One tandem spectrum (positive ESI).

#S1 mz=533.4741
Big peaks (50-100%): 81.071 [C6H9+], 95.086 [C7H11+], 109.102 [C8H13+], 533.472 [C33H66NaOS+ (precursor)]
Mid-size peaks (15-50%): 67.055 [C5H7+], 69.071 [C5H9+], 71.086 [C5H11+], 83.086 [C6H11+], 93.070 [C7H9+], 97.102 [C7H13+], 107.086 [C8H11+], 121.102 [C9H13+], 123.117 [C9H15+], 135.117 [C10H15+]
Which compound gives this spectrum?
Tentative composition C33H66NaOS+. Another ion of the same compound would help confirm this. Estimated probability 0.65. tR 13.7 min. Energy setting: 30.

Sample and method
Species: Homo sapiens
Acquired on: Thermo Q Exactive Orbitrap
Strain: 5637 bladder cancer cell line
Method: positive mode, reversed phase
Time: 24 h
Treatment: normoxia (control)
Material: cultured cells
This injection: sample source: 5637 cells
Dataset: Multilevel Plasticity and Altered Glycosylation Drive Aggressiveness in Hypoxic and Glucose-Deprived Bladder Cancer Cells
